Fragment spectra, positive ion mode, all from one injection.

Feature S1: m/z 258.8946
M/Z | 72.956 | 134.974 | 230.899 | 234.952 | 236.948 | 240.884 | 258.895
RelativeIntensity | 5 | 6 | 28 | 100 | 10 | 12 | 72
Mass differences fit H2O to 240.884, CO to 230.899. Eluted at 17 s.

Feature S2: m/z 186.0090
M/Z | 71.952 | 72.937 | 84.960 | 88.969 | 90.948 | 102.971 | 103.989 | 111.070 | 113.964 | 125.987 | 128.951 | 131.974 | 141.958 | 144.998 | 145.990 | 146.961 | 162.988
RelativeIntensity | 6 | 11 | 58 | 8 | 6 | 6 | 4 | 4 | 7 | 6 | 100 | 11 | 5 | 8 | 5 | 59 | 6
Likely inorganic or metal-containing ion. Estimated probability 0.80. Eluted at 19 s.

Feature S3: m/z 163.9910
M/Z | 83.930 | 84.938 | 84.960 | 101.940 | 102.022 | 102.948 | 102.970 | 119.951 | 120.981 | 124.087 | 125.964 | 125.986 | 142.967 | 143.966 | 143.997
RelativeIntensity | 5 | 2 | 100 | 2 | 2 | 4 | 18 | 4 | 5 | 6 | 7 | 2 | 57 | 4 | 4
Likely inorganic or metal-containing ion. Estimated probability 0.80. Eluted at 303 s.

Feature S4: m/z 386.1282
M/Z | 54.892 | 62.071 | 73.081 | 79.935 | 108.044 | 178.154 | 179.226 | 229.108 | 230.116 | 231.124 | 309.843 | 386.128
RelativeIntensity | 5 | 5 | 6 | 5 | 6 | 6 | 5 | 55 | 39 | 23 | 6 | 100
ion | - | - | - | - | C6H6NO+ | - | - | C12H13N4O+ (loss of C6H7NO2S) | C12H14N4O+• | C12H15N4O+ (loss of C6H5NO2S) | - | C18H20N5O3S+ (precursor)
C18H20N5O3S+; most likely C18H19N5O3S as [M+H]+. No structure assigned. Estimated probability 0.81. Eluted at 310 s.
Ranked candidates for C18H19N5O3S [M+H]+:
Nc1ccc(S(=O)(=O)Nc2nc3ccccc3nc2N2CCOCC2)cc1, p=0.30
something else, p=0.70

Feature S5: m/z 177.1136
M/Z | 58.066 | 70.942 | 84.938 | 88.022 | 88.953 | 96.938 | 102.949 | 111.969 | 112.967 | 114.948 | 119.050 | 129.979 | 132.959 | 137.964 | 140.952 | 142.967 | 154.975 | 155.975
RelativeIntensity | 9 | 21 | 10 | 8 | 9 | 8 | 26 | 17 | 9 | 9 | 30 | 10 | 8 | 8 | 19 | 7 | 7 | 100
Tentative composition C9H13N4+. The call may need more than this one scan. Some main peaks are unassigned, so the spectrum may be mixed. Eluted at 344 s.

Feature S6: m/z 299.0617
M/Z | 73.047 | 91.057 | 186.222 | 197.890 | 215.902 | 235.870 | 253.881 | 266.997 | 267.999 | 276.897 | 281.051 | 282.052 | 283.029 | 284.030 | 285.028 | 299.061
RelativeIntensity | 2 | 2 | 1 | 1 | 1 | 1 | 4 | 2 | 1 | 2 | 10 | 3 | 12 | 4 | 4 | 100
Likely metal adduct ion. Estimated probability 0.75. Eluted at 407 s.

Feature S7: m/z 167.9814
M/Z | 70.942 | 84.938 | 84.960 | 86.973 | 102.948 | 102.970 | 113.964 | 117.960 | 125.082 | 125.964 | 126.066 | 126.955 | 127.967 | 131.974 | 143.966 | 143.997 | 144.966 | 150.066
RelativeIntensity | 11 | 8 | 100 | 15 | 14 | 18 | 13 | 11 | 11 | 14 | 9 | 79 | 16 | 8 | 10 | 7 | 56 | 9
Likely inorganic or metal-containing ion. Estimated probability 0.80. Eluted at 466 s.

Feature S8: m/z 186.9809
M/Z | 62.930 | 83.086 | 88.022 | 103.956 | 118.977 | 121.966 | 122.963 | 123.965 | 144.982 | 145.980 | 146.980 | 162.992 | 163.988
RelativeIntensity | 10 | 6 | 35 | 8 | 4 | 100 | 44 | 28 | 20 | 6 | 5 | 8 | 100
Likely inorganic or metal-containing ion. Estimated probability 0.80. Eluted at 471 s.

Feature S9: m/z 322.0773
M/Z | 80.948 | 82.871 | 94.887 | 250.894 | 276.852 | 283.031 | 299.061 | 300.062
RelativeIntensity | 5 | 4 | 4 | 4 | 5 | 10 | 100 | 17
Likely siloxane background ion. Estimated probability 0.95. Eluted at 497 s.

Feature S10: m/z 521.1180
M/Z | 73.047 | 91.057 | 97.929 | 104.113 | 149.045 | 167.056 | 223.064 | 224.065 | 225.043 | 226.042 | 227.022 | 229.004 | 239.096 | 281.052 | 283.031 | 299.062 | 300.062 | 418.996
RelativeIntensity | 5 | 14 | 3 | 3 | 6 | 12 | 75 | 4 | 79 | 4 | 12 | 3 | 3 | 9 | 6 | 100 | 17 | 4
Likely siloxane background ion. Estimated probability 0.95. Eluted at 546 s.

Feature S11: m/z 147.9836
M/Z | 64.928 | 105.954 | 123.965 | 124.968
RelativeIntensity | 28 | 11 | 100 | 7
Likely inorganic or metal-containing ion. Estimated probability 0.80. Eluted at 676 s.

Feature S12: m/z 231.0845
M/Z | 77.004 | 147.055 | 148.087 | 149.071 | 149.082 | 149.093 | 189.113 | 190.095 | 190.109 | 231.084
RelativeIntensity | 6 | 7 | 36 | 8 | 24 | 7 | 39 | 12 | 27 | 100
Tentative composition C9H12N4NaO2+. Another ion of the same compound would help confirm this. Eluted at 703 s.

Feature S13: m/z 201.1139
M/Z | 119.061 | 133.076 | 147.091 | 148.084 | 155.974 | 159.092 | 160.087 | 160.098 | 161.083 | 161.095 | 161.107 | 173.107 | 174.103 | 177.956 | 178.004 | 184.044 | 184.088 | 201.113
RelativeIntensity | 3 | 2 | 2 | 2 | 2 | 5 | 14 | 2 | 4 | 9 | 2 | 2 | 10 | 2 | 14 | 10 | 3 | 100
ion | C7H7N2+ (loss of C4H6N2) | C8H9N2+ (loss of C3H4N2) | C9H11N2+ (loss of C2H2N2) | - | - | C10H11N2+ (loss of CH2N2) | C9H10N3+ (loss of C2H3N) | - | C8H9N4+ (loss of C3H4) | C9H11N3+• | C10H13N2+ (loss of CN2) | - | C10H12N3+ (loss of HCN) | - | - | - | C11H10N3+ (loss of NH3) | C11H13N4+ (precursor)
Tentative composition C11H13N4+. The call may need more than this one scan. Estimated probability 0.75. Eluted at 705 s.

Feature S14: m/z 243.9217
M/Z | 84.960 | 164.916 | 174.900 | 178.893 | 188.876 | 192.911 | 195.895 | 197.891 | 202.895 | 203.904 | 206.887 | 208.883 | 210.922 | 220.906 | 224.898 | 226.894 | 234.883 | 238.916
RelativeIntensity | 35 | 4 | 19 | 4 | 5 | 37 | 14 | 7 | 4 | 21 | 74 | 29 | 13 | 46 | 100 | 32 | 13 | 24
Likely inorganic or metal-containing ion. Estimated probability 0.80. Eluted at 719 s.

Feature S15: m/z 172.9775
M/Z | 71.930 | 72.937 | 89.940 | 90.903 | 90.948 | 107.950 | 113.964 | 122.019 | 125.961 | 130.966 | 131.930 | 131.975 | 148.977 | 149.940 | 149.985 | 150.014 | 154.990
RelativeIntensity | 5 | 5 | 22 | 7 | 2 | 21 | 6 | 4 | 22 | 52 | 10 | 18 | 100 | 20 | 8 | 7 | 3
Likely inorganic or metal-containing ion. Estimated probability 0.80. Eluted at 744 s.

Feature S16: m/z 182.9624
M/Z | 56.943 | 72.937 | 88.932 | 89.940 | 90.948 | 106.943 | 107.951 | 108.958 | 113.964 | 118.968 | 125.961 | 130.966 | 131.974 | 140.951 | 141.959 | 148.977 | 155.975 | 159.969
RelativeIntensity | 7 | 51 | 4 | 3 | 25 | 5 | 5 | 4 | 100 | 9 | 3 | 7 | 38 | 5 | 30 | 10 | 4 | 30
Likely inorganic or metal-containing ion. Estimated probability 0.80. Eluted at 747 s.

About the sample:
Instrument: Q Exactive
This injection: method: C18 reversed-phase UHPLC, Q Exactive, LC-MS/MS; run type: blank
Dataset: ONR - Primary - Standards
Keywords: metabolomics, ONR, SEED, Standards
MassIVE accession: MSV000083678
